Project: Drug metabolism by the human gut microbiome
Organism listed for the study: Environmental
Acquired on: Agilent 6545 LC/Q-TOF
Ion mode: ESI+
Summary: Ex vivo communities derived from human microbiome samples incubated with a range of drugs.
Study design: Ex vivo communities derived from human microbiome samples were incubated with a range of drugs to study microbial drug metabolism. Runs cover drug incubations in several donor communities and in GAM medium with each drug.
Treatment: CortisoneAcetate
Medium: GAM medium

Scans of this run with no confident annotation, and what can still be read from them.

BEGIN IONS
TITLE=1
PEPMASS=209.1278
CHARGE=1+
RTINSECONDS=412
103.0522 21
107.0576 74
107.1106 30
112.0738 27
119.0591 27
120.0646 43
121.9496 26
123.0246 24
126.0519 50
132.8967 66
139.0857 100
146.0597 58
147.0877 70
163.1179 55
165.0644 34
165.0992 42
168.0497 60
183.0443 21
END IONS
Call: Ion formula probably C11H17N2O2+. Some main peaks are unassigned, so the spectrum may be mixed.

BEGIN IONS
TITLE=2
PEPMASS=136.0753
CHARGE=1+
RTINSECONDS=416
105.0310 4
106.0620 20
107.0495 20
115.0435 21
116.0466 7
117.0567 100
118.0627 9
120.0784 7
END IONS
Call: Ion formula C8H10NO+; adduct and structure open. This scan alone may not settle the call. (p = 0.92).
Annotated peaks: 107.0495 C7H7O+ loss of CH3N | 117.0567 C8H7N+•

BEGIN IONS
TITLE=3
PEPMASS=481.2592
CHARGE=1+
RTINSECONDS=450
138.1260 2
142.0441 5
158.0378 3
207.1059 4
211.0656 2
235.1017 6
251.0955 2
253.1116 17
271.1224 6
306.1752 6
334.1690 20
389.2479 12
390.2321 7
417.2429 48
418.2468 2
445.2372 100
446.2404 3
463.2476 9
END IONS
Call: Mass differences fit 2 H2O to 445.2372, CH2O2 + H2O to 417.2429.

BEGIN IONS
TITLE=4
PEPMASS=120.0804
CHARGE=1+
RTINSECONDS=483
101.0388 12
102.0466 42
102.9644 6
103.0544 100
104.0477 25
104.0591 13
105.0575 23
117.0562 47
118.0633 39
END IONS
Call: Ion formula C8H10N+; adduct and structure open. May be an in-source fragment.

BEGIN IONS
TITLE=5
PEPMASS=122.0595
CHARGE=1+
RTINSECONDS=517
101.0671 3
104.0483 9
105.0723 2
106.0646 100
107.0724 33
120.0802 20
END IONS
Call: Ion formula probably C7H8NO+.

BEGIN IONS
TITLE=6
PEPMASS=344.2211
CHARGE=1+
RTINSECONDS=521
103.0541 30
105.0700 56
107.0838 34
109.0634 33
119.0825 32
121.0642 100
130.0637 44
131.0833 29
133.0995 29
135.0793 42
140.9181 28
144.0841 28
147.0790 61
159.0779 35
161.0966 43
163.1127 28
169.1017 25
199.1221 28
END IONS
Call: Ion formula probably C21H30NO3+. (p = 0.60).
Annotated peaks: 103.0541 C8H7+ | 105.0700 C8H9+ | 107.0838 C8H11+ | 109.0634 C7H9O+ | 121.0642 C8H9O+ | 130.0637 C9H8N+ | 133.0995 C10H13+ | 135.0793 C9H11O+ | 147.0790 C10H11O+ loss of C11H19NO2

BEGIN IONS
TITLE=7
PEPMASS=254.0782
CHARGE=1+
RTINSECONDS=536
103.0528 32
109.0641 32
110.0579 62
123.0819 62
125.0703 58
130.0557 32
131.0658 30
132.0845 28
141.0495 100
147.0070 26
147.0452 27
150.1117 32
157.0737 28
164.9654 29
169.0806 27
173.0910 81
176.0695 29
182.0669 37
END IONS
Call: Small ions: 150.1117 C6H16NO3+.

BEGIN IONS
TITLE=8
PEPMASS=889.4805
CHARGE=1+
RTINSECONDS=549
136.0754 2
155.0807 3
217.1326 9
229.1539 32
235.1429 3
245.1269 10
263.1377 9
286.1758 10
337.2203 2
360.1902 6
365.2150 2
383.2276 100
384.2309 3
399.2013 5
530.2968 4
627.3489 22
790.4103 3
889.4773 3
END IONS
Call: [M+H]+ of C46H64N8O10; a weak lead is CCC(C)C(NC(=O)C1CCCN1C(=O)CNC(=O)C1CCCN1C(=O)C(Cc1ccccc1)NC(=O)C1CCCN1C(=O)C(Cc1ccc(O)cc1)NC(=O)C(N)C(C)C)C(=O)O or something close to it. (p = 0.51).
Annotated peaks: 217.1326 C13H17N2O+ | 229.1539 C11H21N2O3+ | 245.1269 C14H17N2O2+ | 263.1377 C14H19N2O3+ | 889.4773 precursor
Candidates for C46H64N8O10 [M+H]+, with the chance of each: CCC(C)C(NC(=O)C1CCCN1C(=O)CNC(=O)C1CCCN1C(=O)C(Cc1ccccc1)NC(=O)C1CCCN1C(=O)C(Cc1ccc(O)cc1)NC(=O)C(N)C(C)C)C(=O)O 0.38 | something else 0.62
